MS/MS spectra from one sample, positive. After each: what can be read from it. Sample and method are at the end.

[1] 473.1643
[441.137, 100] [C18H26NaO11+ loss of CH4O]
[473.165, 89] [C19H30NaO12+ (precursor)]
[287.038, 29] [C9H12NaO9+ loss of C10H18O3]
[271.043, 18] [C9H12NaO8+]
[243.048, 12] [C8H12NaO7+]
[141.053, 11] [C5H10NaO3+]
[397.149, 11]
[127.000, 9] [C3H4NaO4+]
[289.052, 9] [C9H14NaO9+ loss of C10H16O3]
[429.174, 7] [C18H30NaO10+ loss of CO2]
[411.161, 6]
[313.088, 6]
[185.042, 6] [C6H10NaO5+]
[182.019, 5]
[357.078, 5] [C13H18NaO10+ loss of C6H12O2]
[358.088, 5]
[153.016, 4]
[455.151, 4]
[283.116, 4]
[230.041, 3]
[439.157, 3]
[288.045, 3]
[398.129, 3]
[198.050, 2]
[230.003, 2]
[397.102, 2]
[387.165, 2]
[181.048, 2]
ID: Ion formula probably C19H30NaO12+. Elutes at 4.4 min.

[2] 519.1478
[519.147, 100] [C23H28NaO12+ (precursor)]
[299.062, 11] [C9H15O11+]
[333.858, 9]
[207.062, 9] [C9H12NaO4+]
[335.072, 8] [C14H16NaO8+ loss of C9H12O4]
[327.123, 7] [C19H19O5+ loss of C4H9NaO7]
[137.060, 6] [C8H9O2+]
[321.113, 6] [C20H17O4+ loss of C3H11NaO8]
[339.124, 5] [C20H19O5+ loss of C3H9NaO7]
[333.820, 5]
[357.134, 3] [C20H21O6+ loss of C3H7NaO6]
[253.998, 3]
[167.056, 3]
[419.149, 3]
[206.056, 3] [C9H11NaO4+•]
[161.060, 3] [C10H9O2+]
[351.269, 3]
[307.096, 3] [C17H16NaO4+]
[333.932, 3]
[244.261, 3]
[398.134, 3] [C20H23NaO7+•]
[289.084, 3] [C17H14NaO3+]
[151.039, 2] [C8H7O3+]
[177.052, 2] [C8H10NaO3+]
ID: Tentatively COc1cc(C(=O)OCC2OC(Oc3cc(OC)c(OC)c(OC)c3)C(O)C(O)C2O)ccc1O or a related isomer (C23H28O12, [M+Na]+). Likely class: Tannins. Elutes at 4.3 min.
Possible structures for C23H28O12 [M+Na]+ (probability): 0.10 COc1cc(C(=O)OCC2OC(Oc3cc(OC)c(OC)c(OC)c3)C(O)C(O)C2O)ccc1O; 0.90 not listed

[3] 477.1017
[477.101, 100] [C20H22NaO12+ (precursor)]
[365.085, 26] [C15H18NaO9+ loss of C5H4O3]
[135.005, 12] [C5H4NaO3+]
[301.070, 8] [C14H14NaO6+ loss of C6H8O6]
[149.096, 4] [C10H13O+]
[297.113, 2] [C18H17O4+ loss of C2H5NaO8]
[74.025, 2]
[204.867, 2]
[182.170, 2]
[271.133, 2] [C17H19O3+]
[101.027, 2]
ID: Ion formula probably C20H22NaO12+. A better scan would help confirm this. Elutes at 4.2 min.
Possible structures for C20H22O12 [M+Na]+ (probability): 0.12 COc1cc(C(=O)OCC2OC(Oc3coccc3=O)C(O)C(O)C2O)cc(OC)c1O; 0.88 not listed

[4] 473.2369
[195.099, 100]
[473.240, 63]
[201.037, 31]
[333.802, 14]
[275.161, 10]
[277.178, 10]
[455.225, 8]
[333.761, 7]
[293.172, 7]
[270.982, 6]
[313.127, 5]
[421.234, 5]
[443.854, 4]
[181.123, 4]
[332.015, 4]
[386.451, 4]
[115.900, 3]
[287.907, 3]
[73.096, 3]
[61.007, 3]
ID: Candidate ion formulas, none certain: C22H34N4NaO6+ (64% of fragment height); C21H38NaO10+ (60% of fragment height). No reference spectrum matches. Elutes at 4.2 min.

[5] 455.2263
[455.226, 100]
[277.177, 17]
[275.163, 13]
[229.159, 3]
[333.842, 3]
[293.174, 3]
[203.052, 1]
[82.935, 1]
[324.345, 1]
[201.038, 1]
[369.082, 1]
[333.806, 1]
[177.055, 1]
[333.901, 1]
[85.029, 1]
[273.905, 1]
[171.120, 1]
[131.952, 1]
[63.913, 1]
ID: Ion formula probably C23H35O9+. A better scan would help confirm this. Elutes at 4.2 min.

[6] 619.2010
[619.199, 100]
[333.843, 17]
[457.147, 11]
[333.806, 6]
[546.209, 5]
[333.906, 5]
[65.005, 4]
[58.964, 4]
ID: Composition C28H36NaO14+; not identified further. A better scan would help confirm this. Elutes at 4.3 min.

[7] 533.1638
[533.165, 100] [C24H30NaO12+ (precursor)]
[401.157, 34] [C20H26NaO7+ loss of C4H4O5]
[251.089, 13] [C11H16NaO5+]
[333.865, 7]
[333.829, 7]
[305.062, 6] [C13H14NaO7+]
[250.082, 5] [C11H15NaO5+•]
[287.076, 5] [C12H15O8+]
[493.809, 4]
[82.938, 4]
[333.935, 4]
[153.880, 4]
[266.324, 4]
[83.051, 3]
ID: Ion formula probably C24H30NaO12+. Elutes at 4.1 min.

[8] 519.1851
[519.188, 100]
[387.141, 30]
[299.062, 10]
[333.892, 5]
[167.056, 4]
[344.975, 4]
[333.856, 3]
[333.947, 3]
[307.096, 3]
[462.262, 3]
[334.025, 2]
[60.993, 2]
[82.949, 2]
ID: Ion formula probably C26H31O11+. A better scan would help confirm this. Elutes at 3.9 min.

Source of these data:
Organism: Monarda punctata
MS platform: Orbitrap Fusion
Material: flower
Setting: botanical garden, adult live plants
Study: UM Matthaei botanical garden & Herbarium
